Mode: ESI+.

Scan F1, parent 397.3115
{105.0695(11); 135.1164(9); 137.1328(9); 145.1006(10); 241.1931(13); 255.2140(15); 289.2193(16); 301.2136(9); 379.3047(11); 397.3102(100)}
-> Tentative composition C27H41O2+. This scan alone may not settle the call. Retention 5.5 min.

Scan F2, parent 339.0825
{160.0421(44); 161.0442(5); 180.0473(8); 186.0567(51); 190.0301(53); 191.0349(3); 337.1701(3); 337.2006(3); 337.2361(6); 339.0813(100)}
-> Tentatively Pyochelin Methyl Ester, COC(=O)C1CSC(C2CSC(c3ccccc3O)=N2)N1C (C15H18N2O3S2, [M+H]+). Likely class: Carboxylic acids and derivatives. Retention 5.5 min.
Fragment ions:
- m/z 160.0421 C6H10NO2S+
- m/z 180.0473 C9H10NOS+
- m/z 186.0567 C8H12NO2S+
- m/z 339.0813 C15H19N2O3S2+ (precursor)
Possible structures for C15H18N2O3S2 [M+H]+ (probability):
- Pyochelin Methyl Ester, COC(=O)C1CSC(C2CSC(c3ccccc3O)=N2)N1C, p=0.52
- Thiazostatin B, CN1C(C2CSC(c3ccccc3O)=N2)SCC1(C)C(=O)O, p=0.22
- none of these, p=0.26

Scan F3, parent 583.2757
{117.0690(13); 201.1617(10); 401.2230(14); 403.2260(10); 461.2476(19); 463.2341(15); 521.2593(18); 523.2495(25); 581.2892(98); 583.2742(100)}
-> Tentative composition C29H43O12+. This scan alone may not settle the call. Retention 5.5 min.

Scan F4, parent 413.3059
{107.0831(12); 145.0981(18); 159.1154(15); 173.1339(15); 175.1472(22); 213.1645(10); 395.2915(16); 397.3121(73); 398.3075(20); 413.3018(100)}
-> Tentative composition C27H41O3+. Possibly formed in the source. Retention 5.5 min.

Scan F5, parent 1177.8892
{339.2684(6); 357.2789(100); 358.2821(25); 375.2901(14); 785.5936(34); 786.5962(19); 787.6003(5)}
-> Tentative composition C71H122N2O9P+. This scan alone may not settle the call. Retention 5.3 min.

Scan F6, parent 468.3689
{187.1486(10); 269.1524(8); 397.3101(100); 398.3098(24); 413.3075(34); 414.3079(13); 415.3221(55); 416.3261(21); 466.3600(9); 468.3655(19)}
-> Ion formula C27H50NO5+; adduct and structure open. Retention 5.4 min.

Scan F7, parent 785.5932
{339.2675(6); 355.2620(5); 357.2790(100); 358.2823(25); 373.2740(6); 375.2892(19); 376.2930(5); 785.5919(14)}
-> Ion formula C48H81O8+; adduct and structure open. This scan alone may not settle the call. Retention 5.4 min.

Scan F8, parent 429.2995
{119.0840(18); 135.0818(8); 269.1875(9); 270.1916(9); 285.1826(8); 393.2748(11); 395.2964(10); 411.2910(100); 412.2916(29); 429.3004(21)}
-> Ion formula C27H41O4+; adduct and structure open. Retention 5.2 min.

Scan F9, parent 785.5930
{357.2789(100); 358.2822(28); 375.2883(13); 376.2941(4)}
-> Ion formula C48H81O8+; adduct and structure open. Retention 5.3 min.

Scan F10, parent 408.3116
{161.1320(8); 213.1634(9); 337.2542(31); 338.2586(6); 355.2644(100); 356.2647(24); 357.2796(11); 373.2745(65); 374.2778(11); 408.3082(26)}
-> Ion formula C24H42NO4+; adduct and structure open. This scan alone may not settle the call. Retention 5.4 min.

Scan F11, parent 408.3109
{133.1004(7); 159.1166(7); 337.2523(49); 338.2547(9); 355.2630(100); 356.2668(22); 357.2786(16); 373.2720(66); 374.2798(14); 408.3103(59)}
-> Tentatively 7alpha-hydroxy-3-oxo-5beta-cholan-24-oate, CC(CCC(=O)O)C1CCC2C3C(O)CC4CC(=O)CCC4(C)C3CCC12C or a related isomer (C24H38O4, [M+NH4]+). Likely class: Steroids and steroid derivatives. Retention 5.4 min.
Fragment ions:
- m/z 133.1004 C10H13+
- m/z 159.1166 C12H15+
- m/z 337.2523 C24H33O+
- m/z 355.2630 C24H35O2+
- m/z 373.2720 C24H37O3+
- m/z 374.2798 C24H38O3+•
- m/z 408.3103 C24H42NO4+ (precursor)
Possible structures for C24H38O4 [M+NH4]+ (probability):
- 7alpha-hydroxy-3-oxo-5beta-cholan-24-oate, CC(CCC(=O)O)C1CCC2C3C(O)CC4CC(=O)CCC4(C)C3CCC12C, p=0.40
- 12alpha-hydroxy-3-oxo-5beta-cholan-24-oate, CC(CCC(=O)O)C1CCC2C3CCC4CC(=O)CCC4(C)C3CC(O)C12C, p=0.24
- 3beta-Hydroxy-11-oxo-5beta-cholan-24-oic Acid, CC(CCC(=O)O)C1CCC2C3CCC4CC(O)CCC4(C)C3C(=O)CC12C, p=0.06
- CC(CCC(=O)O)C1CCC2C3CC(=O)C4CC(O)CCC4(C)C3CCC12C, p=0.05
- none of these, p=0.25

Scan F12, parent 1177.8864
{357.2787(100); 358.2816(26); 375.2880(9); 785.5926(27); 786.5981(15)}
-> Tentative composition C71H122N2O9P+. This scan alone may not settle the call. Retention 5.3 min.
Fragment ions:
- m/z 357.2787 C24H37O2+
- m/z 375.2880 C24H39O3+

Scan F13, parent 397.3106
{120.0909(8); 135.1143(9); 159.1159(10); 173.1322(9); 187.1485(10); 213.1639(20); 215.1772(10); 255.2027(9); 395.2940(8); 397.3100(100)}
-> Tentative composition C27H41O2+. This scan alone may not settle the call. Retention 5.5 min.

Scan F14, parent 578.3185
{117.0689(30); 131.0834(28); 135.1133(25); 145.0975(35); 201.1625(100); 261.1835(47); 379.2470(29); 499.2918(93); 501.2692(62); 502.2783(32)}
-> Tentative composition C27H48NO12+. This scan alone may not settle the call. Retention 5.5 min.

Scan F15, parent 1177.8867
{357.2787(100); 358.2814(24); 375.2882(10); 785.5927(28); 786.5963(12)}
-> Tentative composition C71H122N2O9P+. This scan alone may not settle the call. Retention 5.3 min.
Fragment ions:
- m/z 357.2787 C24H37O2+
- m/z 375.2882 C24H39O3+

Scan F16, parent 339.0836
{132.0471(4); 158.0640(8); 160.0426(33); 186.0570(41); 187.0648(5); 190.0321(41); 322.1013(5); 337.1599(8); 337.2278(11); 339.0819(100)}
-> Ion C15H19N2O3S2+, likely [M+H]+ of C15H18N2O3S2; structure open. Likely class: Carboxylic acids and derivatives. Retention 5.5 min.
Fragment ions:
- m/z 132.0471 C5H10NOS+
- m/z 160.0426 C6H10NO2S+
- m/z 186.0570 C8H12NO2S+
- m/z 190.0321 C10H8NOS+
- m/z 339.0819 C15H19N2O3S2+ (precursor)
Possible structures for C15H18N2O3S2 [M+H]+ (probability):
- Pyochelin Methyl Ester, COC(=O)C1CSC(C2CSC(c3ccccc3O)=N2)N1C, p=0.30
- Thiazostatin B, CN1C(C2CSC(c3ccccc3O)=N2)SCC1(C)C(=O)O, p=0.22
- none of these, p=0.48

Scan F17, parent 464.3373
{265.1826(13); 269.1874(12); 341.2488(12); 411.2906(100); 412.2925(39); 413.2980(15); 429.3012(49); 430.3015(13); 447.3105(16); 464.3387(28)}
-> Ion formula C27H46NO5+; adduct and structure open. This scan alone may not settle the call. Retention 5.2 min.

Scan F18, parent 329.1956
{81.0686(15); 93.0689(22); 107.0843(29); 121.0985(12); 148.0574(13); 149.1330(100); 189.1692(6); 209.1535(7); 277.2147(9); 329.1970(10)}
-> Ion formula C17H29O6+; adduct and structure open. This scan alone may not settle the call. Retention 5.2 min.

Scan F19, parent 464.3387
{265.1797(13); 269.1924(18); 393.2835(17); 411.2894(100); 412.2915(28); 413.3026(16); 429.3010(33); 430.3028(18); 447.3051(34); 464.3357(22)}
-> Ion formula C27H46NO5+; adduct and structure open. This scan alone may not settle the call. Retention 5.2 min.

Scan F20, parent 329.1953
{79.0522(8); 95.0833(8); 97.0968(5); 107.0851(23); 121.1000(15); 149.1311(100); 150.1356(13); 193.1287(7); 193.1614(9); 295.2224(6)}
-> Ion formula C17H29O6+; adduct and structure open. This scan alone may not settle the call. Retention 5.2 min.
Fragment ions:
- m/z 107.0851 C8H11+
- m/z 121.1000 C9H13+
- m/z 149.1311 C11H17+

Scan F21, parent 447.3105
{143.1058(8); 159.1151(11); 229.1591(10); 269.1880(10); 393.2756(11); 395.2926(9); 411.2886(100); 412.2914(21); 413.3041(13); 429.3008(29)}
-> Ion C27H43O5+, likely [M+H]+ of C27H42O5; structure open. Retention 5.2 min.
Fragment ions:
- m/z 143.1058 C8H15O2+
- m/z 159.1151 C12H15+
- m/z 269.1880 C19H25O+
- m/z 393.2756 C27H37O2+
- m/z 411.2886 C27H39O3+
Possible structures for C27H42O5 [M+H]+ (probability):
- CC(CCC(=O)O)C1CCC2(C)C3C(=O)CC4C(C)(C)C(O)CCC4(C)C3C(=O)CC12C, p=0.38
- none of these, p=0.62

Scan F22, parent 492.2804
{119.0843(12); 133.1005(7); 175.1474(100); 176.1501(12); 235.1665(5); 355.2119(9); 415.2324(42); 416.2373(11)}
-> Ion C23H42NO10+, likely [M+NH4]+ of C23H38O10; structure open. Likely class: Carboxylic acids and derivatives. Retention 5.4 min.
Fragment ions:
- m/z 119.0843 C9H11+
- m/z 133.1005 C10H13+
- m/z 175.1474 C13H19+
- m/z 415.2324 C21H35O8+
Possible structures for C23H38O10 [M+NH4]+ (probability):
- (4,6,7,9-tetraacetyloxy-5-propyldecan-2-yl) acetate, CCCC(C(CC(C)OC(C)=O)OC(C)=O)C(OC(C)=O)C(CC(C)OC(C)=O)OC(C)=O, p=0.09
- CCCC(CC(CC(CC(CC(C)OC(C)=O)OC(C)=O)OC(C)=O)OC(C)=O)OC(C)=O (in silico), p=0.05
- none of these, p=0.86

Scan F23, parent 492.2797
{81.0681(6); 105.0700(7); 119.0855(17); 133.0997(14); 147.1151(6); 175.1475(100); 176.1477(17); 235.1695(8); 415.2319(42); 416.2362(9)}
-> Ion C23H42NO10+, likely [M+NH4]+ of C23H38O10; structure open. Likely class: Carboxylic acids and derivatives. Retention 5.4 min.
Fragment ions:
- m/z 105.0700 C8H9+
- m/z 119.0855 C9H11+
- m/z 133.0997 C10H13+
- m/z 147.1151 C11H15+
- m/z 175.1475 C13H19+
- m/z 415.2319 C21H35O8+
Possible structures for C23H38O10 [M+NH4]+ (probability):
- (4,6,7,9-tetraacetyloxy-5-propyldecan-2-yl) acetate, CCCC(C(CC(C)OC(C)=O)OC(C)=O)C(OC(C)=O)C(CC(C)OC(C)=O)OC(C)=O, p=0.09
- CCCC(CC(CC(CC(CC(C)OC(C)=O)OC(C)=O)OC(C)=O)OC(C)=O)OC(C)=O (in silico), p=0.05
- none of these, p=0.86

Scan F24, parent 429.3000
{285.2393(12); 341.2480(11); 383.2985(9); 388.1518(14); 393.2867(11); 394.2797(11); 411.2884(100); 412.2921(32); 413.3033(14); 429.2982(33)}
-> Ion formula C27H41O4+; adduct and structure open. Retention 5.2 min.

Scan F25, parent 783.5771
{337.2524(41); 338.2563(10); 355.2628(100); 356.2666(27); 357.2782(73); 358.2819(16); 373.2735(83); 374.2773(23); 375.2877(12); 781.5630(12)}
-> Tentatively CC(CCC(=O)O)C1CCC2C3C(O)CC4CC(OC(=O)CCC(C)C5CCC6C7C(O)CC8CC(O)CCC8(C)C7CC(O)C56C)CCC4(C)C3CCC12C or a related isomer (C48H78O8, [M+H]+). Retention 5.4 min.
Fragment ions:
- m/z 337.2524 C24H33O+
- m/z 355.2628 C24H35O2+
- m/z 357.2782 C24H37O2+
- m/z 373.2735 C24H37O3+
- m/z 375.2877 C24H39O3+
Possible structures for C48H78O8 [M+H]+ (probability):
- CC(CCC(=O)O)C1CCC2C3C(O)CC4CC(OC(=O)CCC(C)C5CCC6C7C(O)CC8CC(O)CCC8(C)C7CC(O)C56C)CCC4(C)C3CCC12C, p=0.38
- CC(CCC(=O)OC1CCC2(C)C(C1)CC(O)C1C2CC(O)C2(C)C(C(C)CCC(=O)O)CCC12)C1CCC2C3CCC4CC(O)CCC4(C)C3CC(O)C12C, p=0.10
- CC(CCC(=O)OC1CCC2(C)C(C1)CC(O)C1C2CC(O)C2(C)C(C(C)CCC(=O)O)CCC12)C1CCC2C3C(O)CC4CC(O)CCC4(C)C3CCC12C, p=0.07
- none of these, p=0.45

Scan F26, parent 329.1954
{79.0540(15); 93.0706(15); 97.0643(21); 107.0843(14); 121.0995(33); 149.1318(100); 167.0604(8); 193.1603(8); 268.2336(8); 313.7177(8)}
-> Ion C17H29O6+, likely [M+H]+ of C17H28O6; structure open. Retention 5.3 min.
Fragment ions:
- m/z 79.0540 C6H7+
- m/z 97.0643 C6H9O+
- m/z 107.0843 C8H11+
- m/z 149.1318 C11H17+

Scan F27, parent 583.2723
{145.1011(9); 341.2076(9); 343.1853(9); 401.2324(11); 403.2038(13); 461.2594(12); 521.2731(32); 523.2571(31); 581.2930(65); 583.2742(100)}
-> Low-mass fragments fit 145.1011 C11H13+. Retention 5.5 min.

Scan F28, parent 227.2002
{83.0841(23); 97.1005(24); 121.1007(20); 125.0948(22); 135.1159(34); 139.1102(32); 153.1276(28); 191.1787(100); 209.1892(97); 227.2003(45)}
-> Tentatively delta-Tetradecalactone, CCCCCCCCCC1CCCC(=O)O1 or a related isomer (C14H26O2, [M+H]+). Retention 5.3 min.
Fragment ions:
- m/z 97.1005 C7H13+
- m/z 121.1007 C9H13+
- m/z 125.0948 C8H13O+
- m/z 139.1102 C9H15O+
- m/z 191.1787 C14H23+
- m/z 209.1892 C14H25O+
- m/z 227.2003 C14H27O2+ (precursor)
Possible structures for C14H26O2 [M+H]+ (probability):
- delta-Tetradecalactone, CCCCCCCCCC1CCCC(=O)O1, p=0.36
- gamma-Tetradecalactone, CCCCCCCCCCC1CCC(=O)O1, p=0.07
- 8-heptyloxocan-2-one, CCCCCCCC1CCCCCC(=O)O1, p=0.04
- none of these, p=0.53

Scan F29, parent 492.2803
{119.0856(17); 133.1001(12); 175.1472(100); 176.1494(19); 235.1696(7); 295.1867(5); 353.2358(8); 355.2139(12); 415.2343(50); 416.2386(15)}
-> Ion C23H42NO10+, likely [M+NH4]+ of C23H38O10; structure open. This scan alone may not settle the call. Retention 5.4 min.
Fragment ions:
- m/z 119.0856 C9H11+
- m/z 133.1001 C10H13+
- m/z 175.1472 C13H19+
- m/z 355.2139 C22H29NO3+•

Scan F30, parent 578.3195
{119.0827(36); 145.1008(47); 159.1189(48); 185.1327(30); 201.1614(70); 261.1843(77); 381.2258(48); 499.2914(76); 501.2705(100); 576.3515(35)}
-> Tentative composition C27H48NO12+. This scan alone may not settle the call. Retention 5.5 min.

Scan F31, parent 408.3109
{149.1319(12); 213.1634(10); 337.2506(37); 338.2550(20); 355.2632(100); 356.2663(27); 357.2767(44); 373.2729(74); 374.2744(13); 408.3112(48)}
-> Ion formula C24H42NO4+; adduct and structure open. Likely class: Steroids and steroid derivatives. This scan alone may not settle the call. Retention 5.4 min.
Fragment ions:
- m/z 149.1319 C11H17+
- m/z 213.1634 C16H21+
- m/z 337.2506 C24H33O+
- m/z 355.2632 C24H35O2+
- m/z 373.2729 C24H37O3+
- m/z 408.3112 C24H42NO4+ (precursor)

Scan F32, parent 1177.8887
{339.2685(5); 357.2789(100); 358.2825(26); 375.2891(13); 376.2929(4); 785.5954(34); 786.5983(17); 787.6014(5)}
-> Tentative composition C71H122N2O9P+. This scan alone may not settle the call. Retention 5.4 min.

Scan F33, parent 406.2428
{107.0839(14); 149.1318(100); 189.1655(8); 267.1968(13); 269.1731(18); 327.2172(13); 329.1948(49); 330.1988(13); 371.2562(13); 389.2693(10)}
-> Ion C19H36NO8+, likely [M+NH4]+ of C19H32O8; structure open. This scan alone may not settle the call. Retention 5.2 min.
Fragment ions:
- m/z 149.1318 C11H17+
- m/z 269.1731 C15H25O4+
- m/z 329.1948 C17H29O6+

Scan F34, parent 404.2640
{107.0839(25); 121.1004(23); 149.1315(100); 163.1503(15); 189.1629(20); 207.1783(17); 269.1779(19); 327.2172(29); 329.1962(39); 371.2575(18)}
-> Ion C20H38NO7+, likely [M+NH4]+ of C20H34O7; structure open. Retention 5.2 min.

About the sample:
Species: Homo sapiens
Instrument: maXis impact HD
Study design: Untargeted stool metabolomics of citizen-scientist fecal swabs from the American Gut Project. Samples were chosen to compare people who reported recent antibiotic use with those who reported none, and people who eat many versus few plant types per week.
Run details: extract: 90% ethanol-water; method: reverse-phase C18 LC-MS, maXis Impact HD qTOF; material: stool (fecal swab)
Dataset: American Gut Phase 1 - Metabolomics
